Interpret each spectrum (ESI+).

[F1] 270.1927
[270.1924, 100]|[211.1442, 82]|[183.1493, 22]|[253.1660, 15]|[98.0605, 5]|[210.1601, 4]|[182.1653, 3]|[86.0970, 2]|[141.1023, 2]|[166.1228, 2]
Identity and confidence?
Tentatively cyclo(L-Leu-Arg), CC(C)CC1NC(=O)C(CCCNC(=N)N)NC1=O or a related isomer (C12H23N5O2, [M+H]+). Likely class: Carboxylic acids and derivatives. Elutes at 1.2 min.
Assigned peaks: 98.0605: C5H8NO+; 183.1493: C10H19N2O+ (loss of C2H5N3O); 210.1601: C11H20N3O+ (loss of CH4N2O); 211.1442: C11H19N2O2+ (loss of CH5N3); 253.1660: C12H21N4O2+ (loss of NH3); 270.1924: precursor
Structure candidates for C12H23N5O2 [M+H]+, most likely first: cyclo(L-Leu-Arg), CC(C)CC1NC(=O)C(CCCNC(=N)N)NC1=O 0.36; CCC(C)C1NC(=O)C(CCCNC(=N)N)NC1=O (in silico) 0.08; other 0.56

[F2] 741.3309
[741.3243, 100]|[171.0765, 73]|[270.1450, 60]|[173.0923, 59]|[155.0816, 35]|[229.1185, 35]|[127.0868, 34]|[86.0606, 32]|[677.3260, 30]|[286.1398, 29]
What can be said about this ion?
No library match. No confident formula. Small ions: 173.0923 C7H13N2O3+, 171.0765 C7H11N2O3+, 155.0816 C7H11N2O2+, 127.0868 C6H11N2O+, 86.0606 C4H8NO+. Elutes at 1.2 min.

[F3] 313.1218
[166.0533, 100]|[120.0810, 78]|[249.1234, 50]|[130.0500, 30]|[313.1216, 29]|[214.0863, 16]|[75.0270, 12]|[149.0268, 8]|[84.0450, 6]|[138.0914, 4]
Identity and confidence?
Tentatively CS(=O)CCC(NC(=O)C(N)Cc1ccccc1)C(=O)O or a related isomer (C14H20N2O4S, [M+H]+). Likely class: Carboxylic acids and derivatives. Elutes at 1.2 min.
Assigned peaks: 75.0270: C3H7S+; 84.0450: C4H6NO+; 120.0810: C8H10N+; 130.0500: C5H8NO3+; 149.0268: C5H9O3S+; 166.0533: C5H12NO3S+; 214.0863: C13H12NO2+ (loss of CH9NO2S); 249.1234: C13H17N2O3+ (loss of CH4OS); 313.1216: precursor
Structure candidates for C14H20N2O4S [M+H]+, most likely first: CS(=O)CCC(NC(=O)C(N)Cc1ccccc1)C(=O)O 0.68; other 0.32

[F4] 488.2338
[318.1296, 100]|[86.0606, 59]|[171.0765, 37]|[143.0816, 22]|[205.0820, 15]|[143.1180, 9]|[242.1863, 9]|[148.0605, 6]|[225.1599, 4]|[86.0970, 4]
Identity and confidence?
Tentatively CC(C)CC(NC(=O)CN)C(=O)N1CC(O)CC1C(=O)NCC(=O)NC(CCC(=O)O)C(=O)O or a related isomer (C20H33N5O9, [M+H]+). Elutes at 1.2 min.
Assigned peaks: 86.0606: C4H8NO+; 86.0970: C5H12N+; 143.0816: C6H11N2O2+; 143.1180: C7H15N2O+; 148.0605: C5H10NO4+; 171.0765: C7H11N2O3+; 205.0820: C7H13N2O5+; 225.1599: C12H21N2O2+; 242.1863: C12H24N3O2+; 318.1296: C12H20N3O7+
Structure candidates for C20H33N5O9 [M+H]+, most likely first: CC(C)CC(NC(=O)CN)C(=O)N1CC(O)CC1C(=O)NCC(=O)NC(CCC(=O)O)C(=O)O 0.41; CCC(C)C(NC(=O)CN)C(=O)N1CC(O)CC1C(=O)NCC(=O)NC(CCC(=O)O)C(=O)O (in silico) 0.04; other 0.55

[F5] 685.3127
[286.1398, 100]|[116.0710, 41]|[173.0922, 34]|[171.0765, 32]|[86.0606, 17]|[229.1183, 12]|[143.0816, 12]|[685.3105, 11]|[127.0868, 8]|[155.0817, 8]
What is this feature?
Ion formula probably C28H45N8O12+. A better scan would help confirm this. Elutes at 1.2 min.
Assigned peaks: 86.0606: C4H8NO+; 116.0710: C5H10NO2+; 127.0868: C6H11N2O+; 143.0816: C6H11N2O2+; 155.0817: C7H11N2O2+; 171.0765: C7H11N2O3+; 173.0922: C7H13N2O3+; 229.1183: C10H17N2O4+; 286.1398: C12H20N3O5+; 685.3105: precursor

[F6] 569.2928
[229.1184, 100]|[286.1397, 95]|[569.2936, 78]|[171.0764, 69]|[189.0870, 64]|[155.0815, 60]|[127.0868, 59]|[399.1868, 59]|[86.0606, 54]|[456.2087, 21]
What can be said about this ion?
C25H41N6O9+; most likely C25H40N6O9 as [M+H]+. No structure assigned. Elutes at 1.2 min.
Assigned peaks: 86.0606: C4H8NO+; 127.0868: C6H11N2O+; 155.0815: C7H11N2O2+; 171.0764: C7H11N2O3+; 189.0870: C7H13N2O4+; 229.1184: C10H17N2O4+; 286.1397: C12H20N3O5+; 399.1868: C17H27N4O7+; 456.2087: C19H30N5O8+; 569.2936: precursor
Structure candidates for C25H40N6O9 [M+H]+, most likely first: CC(C)CC(NC(=O)CN)C(=O)N1CC(O)CC1C(=O)NCC(=O)N1CCCC1C(=O)N1CC(O)CC1C(=O)O (in silico) 0.08; CCC(C)C(NC(=O)CN)C(=O)N1CC(O)CC1C(=O)NCC(=O)N1CCCC1C(=O)N1CC(O)CC1C(=O)O (in silico) 0.03; other 0.89

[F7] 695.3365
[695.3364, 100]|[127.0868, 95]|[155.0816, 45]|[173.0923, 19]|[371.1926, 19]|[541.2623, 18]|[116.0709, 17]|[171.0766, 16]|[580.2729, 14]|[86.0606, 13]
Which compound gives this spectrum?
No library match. No confident formula. Small ions: 173.0923 C7H13N2O3+, 171.0766 C7H11N2O3+, 155.0816 C7H11N2O2+, 127.0868 C6H11N2O+, 116.0709 C5H10NO2+, 86.0606 C4H8NO+. Elutes at 1.3 min.

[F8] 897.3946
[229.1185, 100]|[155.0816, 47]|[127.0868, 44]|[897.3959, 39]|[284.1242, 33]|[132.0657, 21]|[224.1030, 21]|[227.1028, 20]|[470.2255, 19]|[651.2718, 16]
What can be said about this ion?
C37H57N10O16+; most likely C37H56N10O16 as [M+H]+. No structure assigned. Elutes at 1.3 min.
Assigned peaks: 127.0868: C6H11N2O+; 132.0657: C5H10NO3+; 155.0816: C7H11N2O2+; 224.1030: C10H14N3O3+; 227.1028: C10H15N2O4+; 229.1185: C10H17N2O4+; 284.1242: C12H18N3O5+; 897.3959: precursor

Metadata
Species: Alteromonas
Mass spectrometer: Q Exactive
This injection: medium: iron-supplemented medium; extract: PPL SPE, not acidified; genotype: wild type
Data set: Altermonas Iron Limiting Media Metabolomic Profling
Tags: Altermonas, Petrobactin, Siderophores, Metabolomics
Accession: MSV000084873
